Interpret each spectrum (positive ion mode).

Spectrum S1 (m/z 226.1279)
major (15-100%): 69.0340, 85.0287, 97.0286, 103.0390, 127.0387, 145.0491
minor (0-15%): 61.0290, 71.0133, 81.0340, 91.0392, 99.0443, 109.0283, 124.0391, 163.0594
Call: [M+NH4]+ of C8H16O6; a weak lead is Eleutheroside C, CCOC1OC(CO)C(O)C(O)C1O or something close to it. Likely class: Organooxygen compounds. Retention time: 2.1 min.
Fragment ions: 61.0290 C2H5O2+; 69.0340 C4H5O+; 71.0133 C3H3O2+; 81.0340 C5H5O+; 85.0287 C4H5O2+; 91.0392 C3H7O3+; 97.0286 C5H5O2+; 99.0443 C5H7O2+; 103.0390 C4H7O3+; 109.0283 C6H5O2+; 127.0387 C6H7O3+ loss of C2H13NO3; 145.0491 C6H9O4+ loss of C2H11NO2; 163.0594 C6H11O5+ loss of C2H9NO
Chance of each structure for C8H16O6 [M+NH4]+: Eleutheroside C, CCOC1OC(CO)C(O)C(O)C1O (62%); 5-ethoxy-2-(hydroxymethyl)oxane-3,4,5-triol, CCOC1(O)COC(CO)C(O)C1O (5%); other (33%)

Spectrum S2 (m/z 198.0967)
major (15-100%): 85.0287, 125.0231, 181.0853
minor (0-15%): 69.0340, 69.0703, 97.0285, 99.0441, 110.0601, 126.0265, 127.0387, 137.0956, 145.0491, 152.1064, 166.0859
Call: Ion formula probably C6H16NO6+. Some main peaks are unassigned, so the spectrum may be mixed. Retention time: 2.1 min.

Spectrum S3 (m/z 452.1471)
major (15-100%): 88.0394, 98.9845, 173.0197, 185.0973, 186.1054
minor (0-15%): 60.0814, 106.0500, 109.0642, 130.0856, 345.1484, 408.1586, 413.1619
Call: Fragments with one fitting formula: 106.0500 C3H8NO3+, 88.0394 C3H6NO2+, 60.0814 C3H10N+. Retention time: 2.1 min.

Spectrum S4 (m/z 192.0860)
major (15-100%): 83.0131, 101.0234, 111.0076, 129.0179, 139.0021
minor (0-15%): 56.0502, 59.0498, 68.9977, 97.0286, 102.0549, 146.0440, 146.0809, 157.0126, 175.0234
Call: Ion C7H14NO5+, likely [M+NH4]+ of C7H10O5; structure open. Retention time: 2.1 min.
Fragment ions: 59.0498 C3H7O+; 68.9977 C3HO2+; 83.0131 C4H3O2+; 97.0286 C5H5O2+ loss of C2H9NO3; 101.0234 C4H5O3+ loss of C3H9NO2; 111.0076 C5H3O3+ loss of C2H11NO2; 129.0179 C5H5O4+ loss of C2H9NO

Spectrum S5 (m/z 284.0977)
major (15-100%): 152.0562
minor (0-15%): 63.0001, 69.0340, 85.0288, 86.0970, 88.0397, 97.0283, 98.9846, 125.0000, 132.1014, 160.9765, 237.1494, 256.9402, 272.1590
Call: Ion C10H14N5O5+, likely [M+H]+ of C10H13N5O5; structure open. Retention time: 2.1 min.
Fragment ions: 69.0340 C4H5O+; 88.0397 C3H6NO2+; 152.0562 C5H6N5O+
Chance of each structure for C10H13N5O5 [M+H]+: Crotonoside, Nc1nc(O)nc2c1ncn2C1OC(CO)C(O)C1O (16%); Nc1c2ncn(C3OC(CO)C(O)C3O)c2nc[n+]1[O-] (4%); other (80%)

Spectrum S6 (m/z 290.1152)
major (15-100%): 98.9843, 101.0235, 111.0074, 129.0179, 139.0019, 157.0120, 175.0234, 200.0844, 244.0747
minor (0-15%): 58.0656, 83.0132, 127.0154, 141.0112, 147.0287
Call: Losses from the precursor: C2H6O to 244.0747. Fragments with one fitting formula: 111.0074 C5H3O3+, 101.0235 C4H5O3+, 83.0132 C4H3O2+, 58.0656 C3H8N+. Retention time: 2.1 min.

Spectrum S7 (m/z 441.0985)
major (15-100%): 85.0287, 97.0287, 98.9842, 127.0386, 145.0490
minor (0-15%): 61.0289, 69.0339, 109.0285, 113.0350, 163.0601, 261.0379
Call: Ion C12H26O15P+, likely [M+H]+ of C12H25O15P; structure open. Retention time: 2.1 min.
Fragment ions: 69.0339 C4H5O+; 85.0287 C4H5O2+; 97.0287 C5H5O2+; 98.9842 H4O4P+; 127.0386 C6H7O3+; 145.0490 C6H9O4+

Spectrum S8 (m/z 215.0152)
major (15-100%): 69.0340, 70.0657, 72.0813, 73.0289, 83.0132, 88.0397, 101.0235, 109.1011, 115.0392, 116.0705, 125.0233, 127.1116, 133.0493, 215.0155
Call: Fragments with one fitting formula: 115.0392 C5H7O3+, 101.0235 C4H5O3+, 83.0132 C4H3O2+, 73.0289 C3H5O2+. Retention time: 2.1 min.

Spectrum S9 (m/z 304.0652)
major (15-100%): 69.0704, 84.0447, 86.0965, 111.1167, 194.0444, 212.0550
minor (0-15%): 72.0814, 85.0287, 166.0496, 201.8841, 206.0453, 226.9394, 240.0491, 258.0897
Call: Ion formula probably C11H14NO9+. Retention time: 2.1 min.
Fragment ions: 69.0704 C5H9+; 72.0814 C4H10N+; 84.0447 C4H6NO+; 85.0287 C4H5O2+; 166.0496 C8H8NO3+; 194.0444 C9H8NO4+; 206.0453 C10H8NO4+ loss of CH6O5; 212.0550 C9H10NO5+ loss of C2H4O4; 240.0491 C10H10NO6+ loss of CH2O2 + H2O

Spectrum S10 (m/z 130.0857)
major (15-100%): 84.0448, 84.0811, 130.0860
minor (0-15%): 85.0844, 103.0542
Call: [M+H]+ of C6H11NO2; best candidate, uncertain: Pipecolic acid, O=C(O)C1CCCCN1. Likely class: Carboxylic acids and derivatives. Retention time: 2.2 min.
Fragment ions: 84.0448 C4H6NO+ loss of C2H6O; 84.0811 C5H10N+ loss of CH2O2; 130.0860 C6H12NO2+ (precursor)
Chance of each structure for C6H11NO2 [M+H]+: Pipecolic acid, O=C(O)C1CCCCN1 (69%); other (31%)

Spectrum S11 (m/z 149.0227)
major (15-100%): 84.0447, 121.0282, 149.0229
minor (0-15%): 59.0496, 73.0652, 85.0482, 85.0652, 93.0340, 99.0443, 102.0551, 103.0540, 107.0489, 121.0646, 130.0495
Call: Ion formula probably C8H5O3+. Retention time: 2.2 min.

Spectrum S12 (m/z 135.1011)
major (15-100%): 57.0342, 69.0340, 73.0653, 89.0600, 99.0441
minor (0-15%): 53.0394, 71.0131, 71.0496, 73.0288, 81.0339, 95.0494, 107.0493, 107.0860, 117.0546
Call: Likely 2-(2-Ethoxyethoxy)ethanol, CCOCCOCCO (C6H14O3, [M+H]+). Likely class: Organooxygen compounds. Retention time: 2.2 min.
Fragment ions: 57.0342 C3H5O+ loss of C3H10O2; 69.0340 C4H5O+ loss of C2H10O2; 71.0496 C4H7O+ loss of C2H8O2; 73.0288 C3H5O2+ loss of C3H10O; 73.0653 C4H9O+ from *CCOCC; 89.0600 C4H9O2+ loss of C2H6O
Chance of each structure for C6H14O3 [M+H]+: 2-(2-Ethoxyethoxy)ethanol, CCOCCOCCO (77%); other (23%)

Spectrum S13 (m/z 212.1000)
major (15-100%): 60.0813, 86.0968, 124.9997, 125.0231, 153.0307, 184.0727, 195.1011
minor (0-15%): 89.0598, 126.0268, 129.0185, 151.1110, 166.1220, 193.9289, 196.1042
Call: Fragments with one fitting formula: 86.0968 C5H12N+, 60.0813 C3H10N+. Retention time: 2.2 min.

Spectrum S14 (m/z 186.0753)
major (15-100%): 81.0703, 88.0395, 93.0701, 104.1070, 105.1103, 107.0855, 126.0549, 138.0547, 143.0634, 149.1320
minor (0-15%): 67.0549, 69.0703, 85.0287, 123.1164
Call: Ion formula probably C8H12NO4+. Retention time: 2.2 min.
Fragment ions: 67.0549 C5H7+; 69.0703 C5H9+; 81.0703 C6H9+; 85.0287 C4H5O2+; 88.0395 C3H6NO2+ loss of C5H6O2; 93.0701 C7H9+ loss of CH3NO4; 126.0549 C6H8NO2+ loss of C2H4O2; 138.0547 C7H8NO2+ loss of CH4O2

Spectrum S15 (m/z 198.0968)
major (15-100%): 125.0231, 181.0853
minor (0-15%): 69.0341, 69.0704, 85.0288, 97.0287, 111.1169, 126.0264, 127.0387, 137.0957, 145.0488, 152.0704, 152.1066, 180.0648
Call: Ion formula probably C6H16NO6+. Some main peaks are unassigned, so the spectrum may be mixed. Retention time: 2.2 min.

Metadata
Listed for the study as a whole: Bacteria, Fungi
Mass spectrometer: Q Exactive Plus
Sample: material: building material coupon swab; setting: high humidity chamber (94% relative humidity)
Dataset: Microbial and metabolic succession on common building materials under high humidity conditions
